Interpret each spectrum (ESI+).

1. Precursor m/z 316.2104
[62.0606 5 = C2H8NO+; 81.0701 6 = C6H9+; 102.0915 100 = C5H12NO+; 115.0391 4 = C5H7O3+; 123.1169 21 = C9H15+; 128.1071 4 = C7H14NO+; 170.0574 5; 185.0810 5 = C9H13O4+; 194.0576 12; 197.0809 9; 209.0811 9; 263.0914 9; 316.2117 43 = C16H30NO5+ (precursor)]
Call: Likely formula C16H29NO5 ([M+H]+, ion C16H30NO5+). RT 1.7 min.
Candidates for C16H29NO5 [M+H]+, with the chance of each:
COC(=O)CCC(=O)OCCN1C(C)(C)CC(O)CC1(C)C, p=13%
none of these, p=87%

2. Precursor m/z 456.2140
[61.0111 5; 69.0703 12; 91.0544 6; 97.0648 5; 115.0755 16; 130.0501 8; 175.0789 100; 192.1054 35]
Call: Low-mass fragments fit 130.0501 C5H8NO3+, 115.0755 C6H11O2+, 97.0648 C6H9O+, 91.0544 C7H7+, 69.0703 C5H9+. Formula: undetermined. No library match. RT 1.7 min.

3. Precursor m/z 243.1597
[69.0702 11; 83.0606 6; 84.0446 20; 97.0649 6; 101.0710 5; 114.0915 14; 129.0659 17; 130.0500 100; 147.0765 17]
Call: Tentative composition C13H23O4+. A better scan would help confirm this. Some main peaks are unassigned, so the spectrum may be mixed. RT 1.7 min.

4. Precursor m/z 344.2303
[89.0598 100 = C4H9O2+ (*CCOCCO); 116.0709 6; 123.0441 10 = C7H7O2+; 133.0860 66; 165.0548 7 = C9H9O3+; 177.1123 14 = C8H17O4+ (*CCOCCOCCOCCO); 181.0496 18; 182.0531 7; 193.0497 16; 217.0384 7; 259.0754 9; 277.0854 4; 327.2014 30 = C14H31O8+]
Call: [M+NH4]+ of C14H30O8, probably heptaethylene glycol, OCCOCCOCCOCCOCCOCCOCCO. RT 1.8 min.
Candidates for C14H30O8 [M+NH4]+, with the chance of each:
heptaethylene glycol, OCCOCCOCCOCCOCCOCCOCCO, p=79%
none of these, p=21%

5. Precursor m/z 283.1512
[91.0543 6 = C7H7+; 95.0493 5 = C6H7O+; 99.0442 7 = C5H7O2+; 107.0857 3 = C8H11+; 109.0649 2 = C7H9O+; 111.0806 2 = C7H11O+; 114.0663 12; 123.0417 3 = C5H8NaO2+; 162.0547 2; 205.1230 2 = C13H17O2+; 220.0971 2; 247.1329 3; 265.1420 8 = C13H22NaO4+; 283.1510 100 = C13H24NaO5+ (precursor)]
Call: Tentative composition C13H24NaO5+. A better scan would help confirm this. RT 1.8 min.

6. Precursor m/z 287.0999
[86.0965 8 = C5H12N+; 99.0442 5 = C5H7O2+; 123.0529 14 = C4H8N2NaO+; 125.0598 12 = C7H9O2+; 151.0483 7 = C5H8N2NaO2+; 152.0321 7 = C5H7NNaO3+; 153.0553 5 = C8H9O3+; 169.0587 7 = C5H10N2NaO3+; 185.0809 10 = C9H13O4+; 209.1176 7; 233.1172 5; 251.1276 8; 270.0736 21 = C13H13NNaO4+; 287.1000 100 = C13H16N2NaO4+ (precursor)]
Call: Likely Phenylacetylglutamine, NC(=O)CCC(NC(=O)Cc1ccccc1)C(=O)O or a close isomer (C13H16N2O4, [M+Na]+). Class: Carboxylic acids and derivatives. RT 1.8 min.
Candidates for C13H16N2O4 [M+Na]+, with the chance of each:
Phenylacetylglutamine, NC(=O)CCC(NC(=O)Cc1ccccc1)C(=O)O, p=33%
none of these, p=67%

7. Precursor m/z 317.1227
[81.0337 13 = C5H5O+; 102.0915 100; 123.1169 22 = C9H15+; 167.0704 19 = C9H11O3+; 178.0626 14 = C10H10O3+•; 182.0575 17 = C9H10O4+•; 185.0810 17 = C9H13O4+; 194.0575 66 = C10H10O4+•; 197.0809 43 = C10H13O4+; 209.0811 46 = C11H13O4+; 235.0967 9 = C13H15O4+; 251.0914 13 = C13H15O5+; 263.0914 28 = C14H15O5+; 281.1017 15 = C14H17O6+]
Call: Likely formula C14H20O8 ([M+H]+, ion C14H21O8+). RT 1.8 min.

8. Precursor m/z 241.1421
[71.0495 5 = C4H7O+; 95.0492 11 = C6H7O+; 99.0442 18 = C5H7O2+; 109.0649 6 = C7H9O+; 123.0805 11; 135.0804 4 = C9H11O+; 153.0911 4 = C9H13O2+; 163.1119 4 = C11H15O+; 165.0912 7; 181.0859 6; 205.1225 6; 223.0972 4; 223.1330 6; 241.1413 100 = C11H22NaO4+ (precursor)]
Call: Likely formula C11H22O4 ([M+Na]+, ion C11H22NaO4+). This ion alone may not settle the call. RT 1.8 min.

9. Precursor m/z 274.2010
[74.0603 22; 95.0492 48 = C6H7O+; 99.0441 49 = C5H7O2+; 101.0598 18 = C5H9O2+; 109.0648 29 = C7H9O+; 135.0803 16 = C9H11O+; 151.1119 16; 153.0911 100; 169.1225 18 = C10H17O2+; 179.0702 14; 193.1225 13 = C12H17O2+; 211.1330 69 = C12H19O3+; 221.1172 14; 274.2021 18 = C14H28NO4+ (precursor)]
Call: Composition C14H28NO4+; not identified further. A better scan would help confirm this. RT 1.8 min.

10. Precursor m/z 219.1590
[71.0495 34 = C4H7O+; 73.0651 27 = C4H9O+; 81.0701 14 = C6H9+; 93.0699 22 = C7H9+; 95.0856 27 = C7H11+; 97.0649 40 = C6H9O+; 99.0441 38 = C5H7O2+; 99.0805 34 = C6H11O+; 123.0805 12; 155.1069 16 = C9H15O2+; 165.0912 31; 183.1019 100; 183.1378 40 = C11H19O2+; 184.1053 26]
Call: Likely formula C11H22O4 ([M+H]+, ion C11H23O4+). RT 1.9 min.

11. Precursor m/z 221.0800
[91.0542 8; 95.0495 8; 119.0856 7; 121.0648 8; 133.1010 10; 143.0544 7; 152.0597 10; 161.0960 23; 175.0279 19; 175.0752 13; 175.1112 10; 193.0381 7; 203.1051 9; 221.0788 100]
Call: Precursor loses CH2O2 to 175.0752. Low-mass fragments fit 119.0856 C9H11+, 95.0495 C6H7O+, 91.0542 C7H7+. Often a marker: 91.0542 (benzyl or tropylium); isomers are possible. Formula: undetermined. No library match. RT 1.9 min.

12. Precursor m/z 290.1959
[86.0966 58 = C5H12N+; 99.0442 71 = C5H7O2+; 123.0804 41; 143.1071 37 = C8H15O2+; 151.0756 43 = C9H11O2+; 165.0911 35; 183.1017 54; 191.1068 33 = C12H15O2+; 195.1018 46 = C11H15O3+; 209.1174 36 = C12H17O3+; 219.1020 36; 237.1122 100; 255.1225 64; 290.1991 39 = C14H28NO5+ (precursor)]
Call: Likely formula C14H27NO5 ([M+H]+, ion C14H28NO5+). A better scan would help confirm this. RT 1.9 min.

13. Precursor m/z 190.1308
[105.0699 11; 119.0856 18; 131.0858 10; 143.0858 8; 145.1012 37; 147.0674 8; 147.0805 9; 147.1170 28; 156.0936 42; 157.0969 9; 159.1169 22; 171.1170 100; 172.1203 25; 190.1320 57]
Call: Composition C13H17O+; not identified further. What was isolated is the M+1 isotope of that ion. RT 1.9 min.

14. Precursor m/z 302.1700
[72.0811 27 = C4H10N+; 74.0968 9 = C4H12N+; 86.0602 21 = C4H8NO+; 86.0966 59 = C5H12N+; 95.0492 18 = C6H7O+; 99.0442 12 = C5H7O2+; 114.0551 28 = C5H8NO2+; 125.0598 8 = C7H9O2+; 132.1020 44 = C6H14NO2+; 143.1180 100 = C7H15N2O+; 171.1130 22 = C8H15N2O2+; 189.1235 58 = C8H17N2O3+; 249.1124 12; 267.1224 18]
Call: Likely formula C13H23N3O5 ([M+H]+, ion C13H24N3O5+). RT 1.9 min.

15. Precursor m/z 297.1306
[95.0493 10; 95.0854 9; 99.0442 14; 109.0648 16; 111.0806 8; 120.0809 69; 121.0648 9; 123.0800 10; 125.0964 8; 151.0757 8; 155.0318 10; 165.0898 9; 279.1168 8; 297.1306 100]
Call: Low-mass fragments fit 120.0809 C8H10N+, 111.0806 C7H11O+, 99.0442 C5H7O2+, 95.0854 C7H11+, 95.0493 C6H7O+. Often a marker: 120.0809 (phenylalanine immonium); isomers are possible. Formula: undetermined. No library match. RT 1.9 min.

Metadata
Organism or sample type: Homo sapiens
MS platform: Q Exactive
Method: C18 positive ESI, Q Exactive
Clinical group: healthy
Material: vagina
Extract: ethanol-water (9:1)
Study: Amerindians UrbanizationGradient
Accession: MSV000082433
